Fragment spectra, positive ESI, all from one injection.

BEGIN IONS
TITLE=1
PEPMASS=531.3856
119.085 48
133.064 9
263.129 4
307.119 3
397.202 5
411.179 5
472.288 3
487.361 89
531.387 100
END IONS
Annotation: Ion C27H56NaO8+, likely [M+Na]+ of C27H56O8; structure open. Likely class: Organooxygen compounds. This ion alone may not settle the call. Estimated probability 0.79. RT 2.1 min.
Peaks:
119.085 C9H11+
133.064 C9H9O+
531.387 C27H56NaO8+ (precursor)

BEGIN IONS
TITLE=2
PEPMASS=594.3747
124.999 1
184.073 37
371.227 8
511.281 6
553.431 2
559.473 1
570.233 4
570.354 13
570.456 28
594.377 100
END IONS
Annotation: Ion C29H57NO9P+, likely [M+H]+ of C29H56NO9P; structure open. RT 2.1 min.

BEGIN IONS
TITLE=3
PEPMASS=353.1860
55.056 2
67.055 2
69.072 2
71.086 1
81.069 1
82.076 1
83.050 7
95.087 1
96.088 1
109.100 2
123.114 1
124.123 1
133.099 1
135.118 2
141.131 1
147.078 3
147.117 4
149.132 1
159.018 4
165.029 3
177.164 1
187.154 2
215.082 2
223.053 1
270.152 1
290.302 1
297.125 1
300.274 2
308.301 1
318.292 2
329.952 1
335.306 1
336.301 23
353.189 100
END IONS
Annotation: By mass alone: 135.118 C10H15+, 95.087 C7H11+, 71.086 C5H11+, 67.055 C5H7+, 55.056 C4H7+. RT 2.1 min.

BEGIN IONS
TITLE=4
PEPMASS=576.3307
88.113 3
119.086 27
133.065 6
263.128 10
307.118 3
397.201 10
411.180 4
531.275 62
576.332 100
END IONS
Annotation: Candidate ion formulas, none certain: C28H51NO9P+ 0.17. Losses from the precursor: C2H7N to 531.275. By mass alone: 119.086 C9H11+. RT 2.1 min.

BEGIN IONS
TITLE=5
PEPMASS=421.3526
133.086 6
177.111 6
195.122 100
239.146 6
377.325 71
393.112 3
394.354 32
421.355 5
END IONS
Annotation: Ion C23H49O6+, likely [M+H]+ of C23H48O6; structure open. Likely class: Organooxygen compounds. Estimated probability 0.89. RT 2.1 min.
Ranked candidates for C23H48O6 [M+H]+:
2-[2-[2-[2-(2-tridecoxyethoxy)ethoxy]ethoxy]ethoxy]ethanol, CCCCCCCCCCCCCOCCOCCOCCOCCOCCO 0.50
CC(C)CCCCCCCCCCOCCOCCOCCOCCOCCO 0.06
other 0.44
Peaks:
195.122 C8H19O5+
377.325 C21H45O5+
421.355 C23H49O6+ (precursor)

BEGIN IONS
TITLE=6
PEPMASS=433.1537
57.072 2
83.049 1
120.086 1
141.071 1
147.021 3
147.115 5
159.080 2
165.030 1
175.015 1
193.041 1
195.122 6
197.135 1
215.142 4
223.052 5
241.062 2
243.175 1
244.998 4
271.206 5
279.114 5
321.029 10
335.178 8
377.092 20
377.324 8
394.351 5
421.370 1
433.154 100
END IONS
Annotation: Losses from the precursor: C4H8 to 377.092, H3PO4 to 335.178. RT 2.1 min.

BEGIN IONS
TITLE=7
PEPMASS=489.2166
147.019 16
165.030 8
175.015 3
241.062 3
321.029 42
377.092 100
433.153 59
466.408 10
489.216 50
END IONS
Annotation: Ion formula probably C23H39O7P2+. This ion alone may not settle the call. Estimated probability 0.80. RT 2.2 min.
Peaks:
147.019 C5H8O3P+
165.030 C5H10O4P+
321.029 C11H15O7P2+
377.092 C15H23O7P2+
433.153 C19H31O7P2+
489.216 C23H39O7P2+ (precursor)

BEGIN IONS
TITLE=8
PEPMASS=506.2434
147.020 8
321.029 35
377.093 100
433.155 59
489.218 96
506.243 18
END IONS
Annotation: Ion C23H42NO7P2+, likely [M+NH4]+ of C23H38O7P2; structure open. Estimated probability 0.81. RT 2.2 min.
Ranked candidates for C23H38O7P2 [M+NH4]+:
CC(C)(C)c1cc(C(C)(C)C)c(OP2OCC3(CO2)COP(=O)(O)OC3)c(C(C)(C)C)c1 (in silico) 0.18
other 0.82
Peaks:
147.020 C5H8O3P+
321.029 C11H15O7P2+
377.093 C15H23O7P2+
433.155 C19H31O7P2+
489.218 C23H39O7P2+
506.243 C23H42NO7P2+ (precursor)

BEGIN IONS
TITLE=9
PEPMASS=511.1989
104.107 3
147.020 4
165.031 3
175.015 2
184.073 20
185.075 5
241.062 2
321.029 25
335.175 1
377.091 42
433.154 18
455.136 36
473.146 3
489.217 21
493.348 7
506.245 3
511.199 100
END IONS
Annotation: Losses from the precursor: C4H8 to 455.136, C6H6 to 433.154. By mass alone: 104.107 C5H14NO+. RT 2.2 min.

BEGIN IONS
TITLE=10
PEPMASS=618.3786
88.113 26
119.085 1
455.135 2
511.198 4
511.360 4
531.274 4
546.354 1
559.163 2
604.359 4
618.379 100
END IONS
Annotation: Candidate ion formulas, none certain: C38H52NO6+ 0.11. By mass alone: 88.113 C5H14N+. RT 2.2 min.

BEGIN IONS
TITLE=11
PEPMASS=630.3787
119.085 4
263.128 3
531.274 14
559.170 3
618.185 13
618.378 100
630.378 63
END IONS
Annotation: Candidate ion formulas, none certain: C32H57NO9P+ 0.16; C39H52NO6+ 0.10. RT 2.2 min.

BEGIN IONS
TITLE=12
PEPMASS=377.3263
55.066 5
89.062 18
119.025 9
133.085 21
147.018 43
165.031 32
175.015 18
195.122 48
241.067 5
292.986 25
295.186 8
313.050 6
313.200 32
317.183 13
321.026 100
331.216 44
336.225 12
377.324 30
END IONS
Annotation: Ion C21H45O5+, likely [M+H]+ of C21H44O5; structure open. RT 2.2 min.

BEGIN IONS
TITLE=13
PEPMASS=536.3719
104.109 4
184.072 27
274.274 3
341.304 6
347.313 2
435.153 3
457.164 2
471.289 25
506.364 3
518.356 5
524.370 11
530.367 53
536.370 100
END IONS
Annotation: Ion formula C27H55NO7P+; adduct and structure open. RT 2.2 min.

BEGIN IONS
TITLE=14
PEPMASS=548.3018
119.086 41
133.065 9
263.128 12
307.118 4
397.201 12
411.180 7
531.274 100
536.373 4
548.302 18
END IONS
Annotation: Ion C33H42NO6+, likely [M+NH4]+ of C33H38O6; structure open. Estimated probability 0.90. RT 2.2 min.
Peaks:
119.086 C9H11+
133.065 C9H9O+
263.128 C15H19O4+
307.118 C16H19O6+
397.201 C24H29O5+
411.180 C24H27O6+
531.274 C33H39O6+
548.302 C33H42NO6+ (precursor)

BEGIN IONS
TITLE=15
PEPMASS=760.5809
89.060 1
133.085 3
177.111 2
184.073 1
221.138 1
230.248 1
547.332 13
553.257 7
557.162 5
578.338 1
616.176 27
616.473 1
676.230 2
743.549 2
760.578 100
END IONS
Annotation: Ion formula probably C38H82NO13+. RT 2.2 min.

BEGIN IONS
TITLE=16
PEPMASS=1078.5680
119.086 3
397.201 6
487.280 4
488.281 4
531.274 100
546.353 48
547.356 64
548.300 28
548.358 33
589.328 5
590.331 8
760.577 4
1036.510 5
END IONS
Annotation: Ion formula probably C66H80NO12+. This ion alone may not settle the call. Much of the strong signal is not assigned to this ion. RT 2.2 min.

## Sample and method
Organism or sample type: Mus musculus
Sample: material: plasma; time: 10 months; treatment: maternal Western high-fat diet, no BPA
Title: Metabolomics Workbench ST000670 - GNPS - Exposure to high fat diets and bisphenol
